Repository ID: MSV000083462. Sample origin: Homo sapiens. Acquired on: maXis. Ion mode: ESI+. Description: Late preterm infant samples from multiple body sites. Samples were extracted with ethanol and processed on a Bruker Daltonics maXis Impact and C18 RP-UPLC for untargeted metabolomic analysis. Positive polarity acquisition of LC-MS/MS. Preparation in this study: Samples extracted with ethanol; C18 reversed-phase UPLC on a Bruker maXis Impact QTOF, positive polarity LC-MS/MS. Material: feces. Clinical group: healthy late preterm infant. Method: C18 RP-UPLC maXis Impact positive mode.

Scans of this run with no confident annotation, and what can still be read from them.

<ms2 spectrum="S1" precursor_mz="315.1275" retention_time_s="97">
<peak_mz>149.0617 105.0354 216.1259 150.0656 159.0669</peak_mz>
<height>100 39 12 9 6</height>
<assignment>"C9H9O2+" "C7H5O+" "" "" "C7H11O4+"</assignment>
</ms2>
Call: Likely Diethylene glycol dibenzoate, O=C(OCCOCCOC(=O)c1ccccc1)c1ccccc1 or a close isomer (C18H18O5, [M+H]+). Confidence 0.89.
Candidates for C18H18O5 [M+H]+, with the chance of each: 48% Diethylene glycol dibenzoate, O=C(OCCOCCOC(=O)c1ccccc1)c1ccccc1; 52% not listed

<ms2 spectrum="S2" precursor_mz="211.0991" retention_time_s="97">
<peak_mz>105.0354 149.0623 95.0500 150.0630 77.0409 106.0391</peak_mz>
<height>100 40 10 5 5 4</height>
<assignment>"C7H5O+ benzoyl" "" "C6H7O+" "" "" ""</assignment>
</ms2>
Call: [M+H]+ of C11H14O4, probably 2-(2-Hydroxyethoxy)ethyl benzoate, O=C(OCCOCCO)c1ccccc1. Confidence 0.75.
Candidates for C11H14O4 [M+H]+, with the chance of each: 75% 2-(2-Hydroxyethoxy)ethyl benzoate, O=C(OCCOCCO)c1ccccc1; 25% not listed

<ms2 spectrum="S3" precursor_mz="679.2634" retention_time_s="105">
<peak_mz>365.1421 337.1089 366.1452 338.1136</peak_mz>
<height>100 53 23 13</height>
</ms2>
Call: Ranked ion formulas (unconfirmed): C33H43O15+ (100% of fragment height).

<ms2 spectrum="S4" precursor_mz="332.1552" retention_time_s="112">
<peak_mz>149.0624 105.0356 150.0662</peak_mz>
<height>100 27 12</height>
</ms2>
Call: Ranked ion formulas (unconfirmed): C15H26NO5S+ (94% of fragment height).

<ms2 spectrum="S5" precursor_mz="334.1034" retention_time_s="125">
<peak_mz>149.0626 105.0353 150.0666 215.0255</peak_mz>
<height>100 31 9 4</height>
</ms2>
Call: Ranked ion formulas (unconfirmed): C16H17FN3O2S+ (95% of fragment height).

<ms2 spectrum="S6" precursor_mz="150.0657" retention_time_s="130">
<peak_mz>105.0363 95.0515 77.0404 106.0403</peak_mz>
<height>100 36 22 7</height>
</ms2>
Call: C7H8N3O+; most likely C7H7N3O as [M+H]+. No structure assigned. Much of the strong signal is not assigned to this ion.

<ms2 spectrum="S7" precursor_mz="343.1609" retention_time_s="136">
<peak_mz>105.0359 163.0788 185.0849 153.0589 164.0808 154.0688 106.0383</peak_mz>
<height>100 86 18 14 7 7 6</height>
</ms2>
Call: Ranked ion formulas (unconfirmed): C18H23N4OS+ (92% of fragment height).

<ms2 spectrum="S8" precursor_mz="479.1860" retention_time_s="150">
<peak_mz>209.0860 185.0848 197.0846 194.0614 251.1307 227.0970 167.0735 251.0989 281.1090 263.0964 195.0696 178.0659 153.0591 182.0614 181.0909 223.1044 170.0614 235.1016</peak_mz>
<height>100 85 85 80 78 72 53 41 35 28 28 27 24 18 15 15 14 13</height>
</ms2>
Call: Ranked ion formulas (unconfirmed): C19H31N2O12+ (100% of fragment height).

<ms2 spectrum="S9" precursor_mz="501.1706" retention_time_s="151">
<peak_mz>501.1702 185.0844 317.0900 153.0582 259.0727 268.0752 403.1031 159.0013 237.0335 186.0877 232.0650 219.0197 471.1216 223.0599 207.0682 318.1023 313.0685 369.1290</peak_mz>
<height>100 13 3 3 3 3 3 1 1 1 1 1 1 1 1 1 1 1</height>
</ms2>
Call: Ranked ion formulas (unconfirmed): C21H29N2O12+ (100% of fragment height).

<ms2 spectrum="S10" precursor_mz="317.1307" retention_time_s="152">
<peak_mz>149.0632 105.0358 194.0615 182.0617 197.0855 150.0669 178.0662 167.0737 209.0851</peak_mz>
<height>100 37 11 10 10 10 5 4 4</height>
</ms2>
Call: Ion formula probably C18H19O5+. What was isolated is the M+2 isotope of that ion.

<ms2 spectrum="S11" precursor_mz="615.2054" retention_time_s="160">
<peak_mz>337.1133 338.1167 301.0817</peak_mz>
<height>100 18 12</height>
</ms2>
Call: Ranked ion formulas (unconfirmed): C29H36NaO13+ (100% of fragment height).

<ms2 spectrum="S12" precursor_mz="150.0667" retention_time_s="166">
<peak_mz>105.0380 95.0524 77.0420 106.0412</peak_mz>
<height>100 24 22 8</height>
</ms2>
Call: C7H8N3O+; most likely C7H7N3O as [M+H]+. No structure assigned. Much of the strong signal is not assigned to this ion.

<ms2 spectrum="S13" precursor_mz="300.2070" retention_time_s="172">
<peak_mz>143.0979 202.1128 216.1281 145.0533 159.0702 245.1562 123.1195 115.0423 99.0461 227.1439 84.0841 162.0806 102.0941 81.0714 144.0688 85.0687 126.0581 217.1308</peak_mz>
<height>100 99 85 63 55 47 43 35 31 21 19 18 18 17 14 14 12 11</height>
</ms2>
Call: Low-mass fragments fit 99.0461 C5H7O2+, 81.0714 C6H9+. Ranked ion formulas (unconfirmed): C16H31NO2P+ (73% of fragment height).

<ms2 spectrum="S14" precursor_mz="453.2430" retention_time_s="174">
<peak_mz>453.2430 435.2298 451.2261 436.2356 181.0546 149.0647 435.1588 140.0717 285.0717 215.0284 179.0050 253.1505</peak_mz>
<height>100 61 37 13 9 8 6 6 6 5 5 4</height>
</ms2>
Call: Mass differences fit H2O to 435.2298. Ranked ion formulas (unconfirmed): C23H37N2O5S+ (87% of fragment height).

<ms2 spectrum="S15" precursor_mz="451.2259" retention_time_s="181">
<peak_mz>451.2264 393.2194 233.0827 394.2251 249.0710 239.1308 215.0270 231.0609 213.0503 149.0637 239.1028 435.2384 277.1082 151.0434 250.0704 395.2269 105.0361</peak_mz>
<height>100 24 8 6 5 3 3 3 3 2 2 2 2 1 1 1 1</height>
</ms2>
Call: Ranked ion formulas (unconfirmed): C23H35N2O5S+ (96% of fragment height).

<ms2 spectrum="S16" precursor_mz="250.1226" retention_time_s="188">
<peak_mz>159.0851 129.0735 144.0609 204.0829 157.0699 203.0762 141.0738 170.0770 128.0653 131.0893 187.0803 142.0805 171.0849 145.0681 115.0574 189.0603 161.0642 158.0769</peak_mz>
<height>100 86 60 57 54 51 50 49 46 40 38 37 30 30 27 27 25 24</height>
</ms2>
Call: Ranked ion formulas (unconfirmed): C9H20N3O3S+ (100% of fragment height).

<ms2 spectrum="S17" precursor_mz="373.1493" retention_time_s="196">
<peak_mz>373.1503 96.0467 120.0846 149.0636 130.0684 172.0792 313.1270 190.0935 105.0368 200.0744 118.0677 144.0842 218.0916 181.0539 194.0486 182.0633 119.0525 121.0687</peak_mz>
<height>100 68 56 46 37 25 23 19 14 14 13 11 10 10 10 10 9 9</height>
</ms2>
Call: Likely metal adduct ion. A better scan would help confirm this. Confidence 0.62.

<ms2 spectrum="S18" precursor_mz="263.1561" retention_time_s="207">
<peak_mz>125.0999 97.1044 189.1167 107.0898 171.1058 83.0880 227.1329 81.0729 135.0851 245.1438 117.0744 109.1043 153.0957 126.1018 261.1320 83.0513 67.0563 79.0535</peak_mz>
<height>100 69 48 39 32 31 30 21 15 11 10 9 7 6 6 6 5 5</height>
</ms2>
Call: Mass differences fit H2O to 245.1438, 2 H2O to 227.1329.

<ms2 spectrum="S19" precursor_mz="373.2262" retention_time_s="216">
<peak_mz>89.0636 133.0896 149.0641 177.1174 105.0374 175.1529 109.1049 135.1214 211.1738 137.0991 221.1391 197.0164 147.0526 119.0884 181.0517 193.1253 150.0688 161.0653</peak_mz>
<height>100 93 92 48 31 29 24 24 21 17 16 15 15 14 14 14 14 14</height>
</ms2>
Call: Ion formula probably C19H33O7+. Much of the strong signal is not assigned to this ion.

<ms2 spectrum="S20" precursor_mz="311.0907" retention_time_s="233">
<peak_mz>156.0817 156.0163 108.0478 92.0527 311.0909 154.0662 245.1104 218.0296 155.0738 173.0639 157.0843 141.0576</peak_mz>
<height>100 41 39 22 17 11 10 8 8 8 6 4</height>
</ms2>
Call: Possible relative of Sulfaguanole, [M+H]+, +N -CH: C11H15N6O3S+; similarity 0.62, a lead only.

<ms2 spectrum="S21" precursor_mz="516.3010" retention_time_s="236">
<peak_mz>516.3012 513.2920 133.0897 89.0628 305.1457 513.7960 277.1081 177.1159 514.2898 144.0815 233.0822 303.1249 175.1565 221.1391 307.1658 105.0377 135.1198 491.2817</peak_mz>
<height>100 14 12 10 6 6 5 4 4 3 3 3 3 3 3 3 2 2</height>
<assignment>"precursor" "" "" "" "C14H25O5S+" "" "" "" "" "C10H10N+" "" "C14H23O5S+" "" "" "" "C4H9OS+" "" ""</assignment>
</ms2>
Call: Composition C26H46NO7S+; not identified further. Class: Steroids and steroid derivatives. A better scan would help confirm this. Confidence 0.96.

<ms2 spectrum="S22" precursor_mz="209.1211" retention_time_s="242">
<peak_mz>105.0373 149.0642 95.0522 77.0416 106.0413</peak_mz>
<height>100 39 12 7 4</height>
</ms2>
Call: Ranked ion formulas (unconfirmed): C9H21O3S+ (80% of fragment height). If right, neutral C9H20O3S, [M+H]+. Assuming C9H21O3S+: peaks explained: 149.0642 C6H13O2S+, 105.0373 C4H9OS+, 77.0416 C3H9S+.

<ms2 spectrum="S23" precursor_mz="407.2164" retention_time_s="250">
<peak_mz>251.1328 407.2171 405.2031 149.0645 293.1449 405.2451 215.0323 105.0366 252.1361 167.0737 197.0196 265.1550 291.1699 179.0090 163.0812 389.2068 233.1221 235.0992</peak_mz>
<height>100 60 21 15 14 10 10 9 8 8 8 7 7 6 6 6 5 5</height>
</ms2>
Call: Ranked ion formulas (unconfirmed): C22H29F2N2O3+ (88% of fragment height). If right, neutral C22H28F2N2O3, [M+H]+. Assuming C22H29F2N2O3+: main product ions: 389.2068 C22H27F2N2O2+, 265.1550 C14H21N2O3+, 215.0323 C13H5F2O+, 105.0366 C4H6FO2+.

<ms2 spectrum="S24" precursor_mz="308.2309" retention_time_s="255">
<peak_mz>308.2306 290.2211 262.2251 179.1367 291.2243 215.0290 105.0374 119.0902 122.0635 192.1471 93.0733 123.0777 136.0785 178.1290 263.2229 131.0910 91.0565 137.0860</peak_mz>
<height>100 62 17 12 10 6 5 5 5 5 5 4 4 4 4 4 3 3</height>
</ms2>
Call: Mass differences fit H2O to 290.2211, CH2O2 to 262.2251. Ranked ion formulas (unconfirmed): C17H30N3O2+ (32% of fragment height).

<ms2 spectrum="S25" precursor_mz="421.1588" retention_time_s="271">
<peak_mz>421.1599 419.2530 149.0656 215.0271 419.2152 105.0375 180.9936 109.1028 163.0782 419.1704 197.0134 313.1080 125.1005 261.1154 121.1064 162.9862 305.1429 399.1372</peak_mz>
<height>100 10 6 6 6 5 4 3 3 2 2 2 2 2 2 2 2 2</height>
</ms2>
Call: Ion formula probably C23H26NaO6+. Another ion of the same compound would help confirm this.
